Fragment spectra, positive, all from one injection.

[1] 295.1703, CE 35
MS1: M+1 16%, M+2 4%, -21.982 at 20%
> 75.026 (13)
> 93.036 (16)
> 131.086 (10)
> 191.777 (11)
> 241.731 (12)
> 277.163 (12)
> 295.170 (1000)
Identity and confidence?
Likely siloxane background ion. A better scan would help confirm this. RT 450 s.

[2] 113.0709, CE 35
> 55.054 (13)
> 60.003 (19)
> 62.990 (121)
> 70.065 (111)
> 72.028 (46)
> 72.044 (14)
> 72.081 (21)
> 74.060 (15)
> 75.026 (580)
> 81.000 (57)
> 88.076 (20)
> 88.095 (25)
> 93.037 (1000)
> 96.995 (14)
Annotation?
Ion formula C5H9N2O+; adduct and structure open. A better scan would help confirm this. Some main peaks are unassigned, so the spectrum may be mixed. The spectrum may be mixed. RT 447 s.

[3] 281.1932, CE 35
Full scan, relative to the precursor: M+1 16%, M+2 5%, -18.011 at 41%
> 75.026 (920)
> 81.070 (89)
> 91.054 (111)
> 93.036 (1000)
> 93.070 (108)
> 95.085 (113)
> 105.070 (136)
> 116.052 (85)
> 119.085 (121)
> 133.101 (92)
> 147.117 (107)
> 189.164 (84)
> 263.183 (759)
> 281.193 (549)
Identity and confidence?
Precursor loses H2O to 263.183. Formula candidates: C17H29OS+ (96% of fragment height). Under C17H29OS+: assigned ions: 263.183 C17H27S+, 189.164 C14H21+, 147.117 C11H15+, 133.101 C10H13+, 119.085 C9H11+, 105.070 C8H9+, 95.085 C7H11+, 93.070 C7H9+, 93.036 C3H9OS+, 91.054 C7H7+, 81.070 C6H9+, 75.026 C3H7S+. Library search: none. RT 450 s.

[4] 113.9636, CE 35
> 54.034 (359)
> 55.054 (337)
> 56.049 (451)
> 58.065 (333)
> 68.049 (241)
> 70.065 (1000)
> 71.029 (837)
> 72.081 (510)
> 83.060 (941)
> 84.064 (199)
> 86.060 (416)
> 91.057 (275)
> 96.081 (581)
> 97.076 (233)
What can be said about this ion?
No confident formula. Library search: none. The spectrum may be mixed. RT 452 s.

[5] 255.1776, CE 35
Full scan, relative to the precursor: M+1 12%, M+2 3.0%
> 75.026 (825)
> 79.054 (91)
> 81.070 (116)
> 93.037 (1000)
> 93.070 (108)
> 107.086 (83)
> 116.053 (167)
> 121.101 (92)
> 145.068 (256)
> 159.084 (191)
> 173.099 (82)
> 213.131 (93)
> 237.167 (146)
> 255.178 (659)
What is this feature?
Precursor loses H2O to 237.167. Formula candidates: C15H27OS+ (95% of fragment height). Under C15H27OS+: assigned ions: 237.167 C15H25S+, 213.131 C12H21OS+, 173.099 C9H17OS+, 159.084 C8H15OS+, 145.068 C7H13OS+, 121.101 C9H13+, 107.086 C8H11+, 93.070 C7H9+, 93.037 C3H9OS+, 81.070 C6H9+, 79.054 C6H7+, 75.026 C3H7S+. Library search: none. RT 448 s.

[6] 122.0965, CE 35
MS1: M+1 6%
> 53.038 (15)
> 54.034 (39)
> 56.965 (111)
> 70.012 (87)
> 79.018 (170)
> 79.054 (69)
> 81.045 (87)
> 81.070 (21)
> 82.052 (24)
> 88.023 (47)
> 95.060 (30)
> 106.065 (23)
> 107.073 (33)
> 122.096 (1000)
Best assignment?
Ion C8H12N+, likely [M+H]+ of C8H11N; structure open. RT 451 s.

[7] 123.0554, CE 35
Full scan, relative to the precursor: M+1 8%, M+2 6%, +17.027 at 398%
> 53.039 (43) C4H5+
> 54.034 (17)
> 56.965 (129)
> 67.054 (21) C5H7+
> 78.034 (30) C5H4N+
> 79.018 (140) C5H3O+
> 80.049 (426) C5H6N+
> 81.070 (38)
> 82.053 (30)
> 88.023 (161)
> 95.060 (32) C5H7N2+
> 96.044 (175) C5H6NO+
> 106.029 (18) C6H4NO+
> 123.055 (1000) precursor
What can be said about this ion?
[M+H]+ of C6H6N2O, probably Nicotinamide, NC(=O)c1cccnc1. Likely class: Pyridines and derivatives. RT 452 s.
Structure candidates for C6H6N2O [M+H]+, most likely first: Nicotinamide, NC(=O)c1cccnc1, p=0.87 | not listed, p=0.13

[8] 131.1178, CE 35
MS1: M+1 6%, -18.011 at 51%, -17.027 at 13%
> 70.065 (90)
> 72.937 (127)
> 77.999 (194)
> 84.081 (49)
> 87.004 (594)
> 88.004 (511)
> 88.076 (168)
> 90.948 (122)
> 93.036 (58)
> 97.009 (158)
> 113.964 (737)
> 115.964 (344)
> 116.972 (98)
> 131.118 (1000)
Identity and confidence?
Ion formula C6H15N2O+; adduct and structure open. Possibly formed in the source. Some main peaks are unassigned, so the spectrum may be mixed. RT 450 s.

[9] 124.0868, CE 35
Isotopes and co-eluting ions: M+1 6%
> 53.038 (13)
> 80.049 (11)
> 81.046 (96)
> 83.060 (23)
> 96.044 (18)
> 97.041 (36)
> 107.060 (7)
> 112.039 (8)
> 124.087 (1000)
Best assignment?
Ion C6H10N3+, likely [M+H]+ of C6H9N3; structure open. RT 449 s.

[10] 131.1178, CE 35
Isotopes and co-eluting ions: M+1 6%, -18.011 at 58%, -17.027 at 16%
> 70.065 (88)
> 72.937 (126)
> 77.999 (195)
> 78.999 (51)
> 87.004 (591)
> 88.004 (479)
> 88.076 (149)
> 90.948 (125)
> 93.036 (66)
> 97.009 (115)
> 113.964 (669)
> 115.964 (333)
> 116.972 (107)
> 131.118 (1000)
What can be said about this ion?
Ion formula C6H15N2O+; adduct and structure open. Possibly formed in the source. Some main peaks are unassigned, so the spectrum may be mixed. RT 447 s.

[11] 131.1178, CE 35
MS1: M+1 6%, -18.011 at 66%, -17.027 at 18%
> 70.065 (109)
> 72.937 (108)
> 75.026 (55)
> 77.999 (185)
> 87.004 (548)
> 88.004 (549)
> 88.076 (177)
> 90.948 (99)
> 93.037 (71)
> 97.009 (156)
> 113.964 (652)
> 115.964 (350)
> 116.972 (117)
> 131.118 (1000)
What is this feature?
Ion formula C6H15N2O+; adduct and structure open. Possibly formed in the source. Some main peaks are unassigned, so the spectrum may be mixed. RT 453 s.

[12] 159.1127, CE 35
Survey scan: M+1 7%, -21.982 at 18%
> 56.049 (27)
> 70.065 (125) C4H8N+
> 72.044 (33)
> 73.028 (39)
> 75.026 (54)
> 84.081 (48) C5H10N+
> 88.076 (161) C4H10NO+
> 93.037 (67)
> 98.060 (38)
> 113.107 (52) C6H13N2+
> 114.055 (26)
> 114.971 (37)
> 131.118 (1000) C6H15N2O+
> 159.113 (302) precursor
Which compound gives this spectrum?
[M+H]+ of C7H14N2O2, probably 4-(2-hydroxyethyl)piperazine-1-carbaldehyde, O=CN1CCN(CCO)CC1. Likely class: Diazinanes. RT 447 s.
Structure candidates for C7H14N2O2 [M+H]+, most likely first: 4-(2-hydroxyethyl)piperazine-1-carbaldehyde, O=CN1CCN(CCO)CC1, p=0.73 | 1-(2-hydroxyethyl)-3-methylpiperazin-2-one, CC1NCCN(CCO)C1=O, p=0.03 | not listed, p=0.24

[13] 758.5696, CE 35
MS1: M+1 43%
> 86.096 (46) C5H12N+
> 125.000 (57) C2H6O4P+
> 184.073 (1000) C5H15NO4P+
> 299.062 (17)
> 758.569 (238) precursor
Identity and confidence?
Ion C42H81NO8P+, likely [M+H]+ of C42H80NO8P; structure open. Likely class: Glycerophospholipids. RT 451 s.

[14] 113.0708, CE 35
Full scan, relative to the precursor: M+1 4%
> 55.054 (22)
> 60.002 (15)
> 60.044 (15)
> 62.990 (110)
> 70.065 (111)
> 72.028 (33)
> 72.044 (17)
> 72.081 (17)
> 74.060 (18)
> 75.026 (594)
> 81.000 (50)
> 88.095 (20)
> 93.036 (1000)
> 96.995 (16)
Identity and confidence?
Ion formula C5H9N2O+; adduct and structure open. A better scan would help confirm this. Some main peaks are unassigned, so the spectrum may be mixed. RT 451 s.

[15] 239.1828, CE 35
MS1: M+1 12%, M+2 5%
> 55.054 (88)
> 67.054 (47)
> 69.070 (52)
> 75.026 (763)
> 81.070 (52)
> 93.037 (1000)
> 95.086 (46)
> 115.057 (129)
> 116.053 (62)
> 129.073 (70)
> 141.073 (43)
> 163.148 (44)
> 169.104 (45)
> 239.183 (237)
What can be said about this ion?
Low-mass fragments fit 81.070 C6H9+, 69.070 C5H9+, 55.054 C4H7+. No confident formula. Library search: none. RT 452 s.

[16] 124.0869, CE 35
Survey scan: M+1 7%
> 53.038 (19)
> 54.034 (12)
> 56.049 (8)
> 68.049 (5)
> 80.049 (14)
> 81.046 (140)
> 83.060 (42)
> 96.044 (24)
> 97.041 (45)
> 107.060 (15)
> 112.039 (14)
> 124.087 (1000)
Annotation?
Ion C6H10N3+, likely [M+H]+ of C6H9N3; structure open. RT 453 s.

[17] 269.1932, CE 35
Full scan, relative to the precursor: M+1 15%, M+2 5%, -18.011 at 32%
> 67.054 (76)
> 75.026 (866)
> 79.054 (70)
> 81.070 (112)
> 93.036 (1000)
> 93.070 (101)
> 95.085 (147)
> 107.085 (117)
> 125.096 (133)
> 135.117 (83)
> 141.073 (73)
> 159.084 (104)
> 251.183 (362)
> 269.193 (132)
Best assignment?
Precursor loses H2O to 251.183. Formula candidates: C16H29OS+ (94% of fragment height). Under C16H29OS+: main product ions: 251.183 C16H27S+, 159.084 C8H15OS+, 141.073 C8H13S+, 135.117 C10H15+, 125.096 C8H13O+, 107.085 C8H11+, 95.085 C7H11+, 93.070 C7H9+, 93.036 C3H9OS+, 81.070 C6H9+, 79.054 C6H7+, 75.026 C3H7S+, 67.054 C5H7+. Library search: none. RT 452 s.

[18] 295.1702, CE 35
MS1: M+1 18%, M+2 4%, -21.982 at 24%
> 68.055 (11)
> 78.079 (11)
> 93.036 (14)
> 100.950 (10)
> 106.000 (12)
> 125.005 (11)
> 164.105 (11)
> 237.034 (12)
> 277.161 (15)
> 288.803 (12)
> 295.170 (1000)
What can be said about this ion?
Likely siloxane background ion. A better scan would help confirm this. RT 447 s.

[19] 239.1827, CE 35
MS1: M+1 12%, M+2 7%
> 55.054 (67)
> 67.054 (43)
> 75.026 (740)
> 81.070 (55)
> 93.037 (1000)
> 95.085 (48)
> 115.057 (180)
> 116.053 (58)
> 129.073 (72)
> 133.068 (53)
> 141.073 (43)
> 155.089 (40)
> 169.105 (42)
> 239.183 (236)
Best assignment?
Low-mass fragments fit 81.070 C6H9+, 55.054 C4H7+. No confident formula. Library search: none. RT 449 s.

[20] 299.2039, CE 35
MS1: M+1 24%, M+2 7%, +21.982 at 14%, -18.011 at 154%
> 67.054 (115) C5H7+
> 75.026 (782) C3H7S+
> 81.070 (189) C6H9+
> 93.037 (1000) C3H9OS+
> 93.070 (113) C7H9+
> 95.085 (171) C7H11+
> 105.070 (127) C8H9+
> 109.101 (104) C8H13+
> 116.053 (116)
> 133.101 (97) C10H13+
> 183.138 (105) C11H19O2+
> 263.183 (395) C17H27S+
> 269.193 (93) C16H29OS+
> 281.194 (263) C17H29OS+
What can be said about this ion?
Ion formula probably C17H31O2S+. RT 451 s.

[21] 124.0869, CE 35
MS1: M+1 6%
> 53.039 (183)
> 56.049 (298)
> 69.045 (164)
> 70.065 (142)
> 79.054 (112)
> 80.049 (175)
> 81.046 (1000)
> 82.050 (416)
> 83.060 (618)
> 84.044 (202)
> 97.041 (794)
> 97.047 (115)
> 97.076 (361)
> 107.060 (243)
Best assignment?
Ion formula C6H10N3+; adduct and structure open. Some main peaks are unassigned, so the spectrum may be mixed. RT 453 s.

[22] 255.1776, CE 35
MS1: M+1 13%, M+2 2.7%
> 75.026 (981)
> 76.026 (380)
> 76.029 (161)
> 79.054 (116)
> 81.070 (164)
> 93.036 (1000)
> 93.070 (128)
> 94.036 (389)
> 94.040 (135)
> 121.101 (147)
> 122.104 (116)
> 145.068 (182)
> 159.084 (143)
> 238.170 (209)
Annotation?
Low-mass fragments fit 121.101 C9H13+, 93.070 C7H9+, 81.070 C6H9+, 79.054 C6H7+. No confident formula. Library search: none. RT 452 s.

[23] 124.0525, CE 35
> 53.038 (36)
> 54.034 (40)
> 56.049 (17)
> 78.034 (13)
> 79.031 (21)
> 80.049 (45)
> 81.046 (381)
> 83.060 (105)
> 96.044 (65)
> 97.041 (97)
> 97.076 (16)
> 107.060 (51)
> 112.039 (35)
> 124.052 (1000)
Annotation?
Precursor loses HNCO to 81.046. Low-mass fragments fit 53.038 C4H5+. No confident formula. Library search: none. The spectrum may be mixed. RT 453 s.

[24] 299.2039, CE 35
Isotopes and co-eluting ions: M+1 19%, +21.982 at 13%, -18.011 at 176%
> 75.026 (1000) C3H7S+
> 81.070 (139) C6H9+
> 91.054 (91) C7H7+
> 93.037 (910) C3H9OS+
> 93.070 (124) C7H9+
> 95.085 (186) C7H11+
> 105.070 (106) C8H9+
> 107.085 (104) C8H11+
> 119.085 (130) C9H11+
> 133.101 (91) C10H13+
> 147.117 (100) C11H15+
> 183.138 (96) C11H19O2+
> 263.183 (333) C17H27S+
> 281.194 (280) C17H29OS+
What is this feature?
Ion formula probably C17H31O2S+. RT 448 s.

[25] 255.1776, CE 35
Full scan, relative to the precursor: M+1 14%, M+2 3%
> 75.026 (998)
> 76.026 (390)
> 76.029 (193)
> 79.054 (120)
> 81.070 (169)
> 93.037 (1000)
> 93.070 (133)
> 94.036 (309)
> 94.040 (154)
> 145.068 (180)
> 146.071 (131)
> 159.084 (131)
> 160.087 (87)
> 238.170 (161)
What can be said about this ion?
Low-mass fragments fit 93.070 C7H9+, 81.070 C6H9+, 79.054 C6H7+. No confident formula. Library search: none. RT 449 s.

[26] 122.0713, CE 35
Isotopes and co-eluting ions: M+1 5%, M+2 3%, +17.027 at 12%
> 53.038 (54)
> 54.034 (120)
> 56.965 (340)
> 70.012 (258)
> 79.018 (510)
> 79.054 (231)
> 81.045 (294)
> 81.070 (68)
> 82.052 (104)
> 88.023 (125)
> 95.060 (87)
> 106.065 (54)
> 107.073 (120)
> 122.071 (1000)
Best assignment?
Ion formula C6H8N3+; adduct and structure open. Possibly formed in the source. RT 452 s.

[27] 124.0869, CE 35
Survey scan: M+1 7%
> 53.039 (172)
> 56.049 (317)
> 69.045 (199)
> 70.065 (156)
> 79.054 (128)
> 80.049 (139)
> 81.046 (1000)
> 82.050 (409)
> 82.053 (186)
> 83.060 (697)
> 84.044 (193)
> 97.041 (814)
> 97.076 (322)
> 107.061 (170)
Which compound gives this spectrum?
Ion formula C6H10N3+; adduct and structure open. Some main peaks are unassigned, so the spectrum may be mixed. RT 450 s.

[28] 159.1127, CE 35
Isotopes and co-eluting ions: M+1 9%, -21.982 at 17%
> 70.065 (88) C4H8N+
> 72.044 (32)
> 73.028 (33)
> 75.026 (38)
> 84.081 (37)
> 87.092 (28)
> 88.076 (149) C4H10NO+
> 93.036 (64)
> 98.060 (40) C5H8NO+
> 113.107 (55) C6H13N2+
> 114.971 (33)
> 116.070 (30)
> 131.118 (1000) C6H15N2O+
> 159.113 (292) precursor
What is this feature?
[M+H]+ of C7H14N2O2, probably 4-(2-hydroxyethyl)piperazine-1-carbaldehyde, O=CN1CCN(CCO)CC1. RT 450 s.
Structure candidates for C7H14N2O2 [M+H]+, most likely first: 4-(2-hydroxyethyl)piperazine-1-carbaldehyde, O=CN1CCN(CCO)CC1, p=0.73 | 1-(2-hydroxyethyl)-3-methylpiperazin-2-one, CC1NCCN(CCO)C1=O, p=0.03 | not listed, p=0.24

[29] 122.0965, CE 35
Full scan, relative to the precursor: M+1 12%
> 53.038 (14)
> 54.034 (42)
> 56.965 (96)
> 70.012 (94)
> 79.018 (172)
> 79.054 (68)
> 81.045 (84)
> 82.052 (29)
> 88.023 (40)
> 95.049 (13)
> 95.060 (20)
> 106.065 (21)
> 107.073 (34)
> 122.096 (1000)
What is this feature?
Ion C8H12N+, likely [M+H]+ of C8H11N; structure open. RT 448 s.

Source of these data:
Organism or sample type: Homo sapiens
Acquired on: Thermo Orbitrap Fusion Lumos Tribrid
Study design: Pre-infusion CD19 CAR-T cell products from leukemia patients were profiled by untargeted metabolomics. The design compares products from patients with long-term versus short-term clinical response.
This injection: material: pre-infusion CD19 CAR-T cells; method: reversed-phase positive mode; clinical group: leukemia; sample source: CAR-T cells; outcome: Long term responders
Data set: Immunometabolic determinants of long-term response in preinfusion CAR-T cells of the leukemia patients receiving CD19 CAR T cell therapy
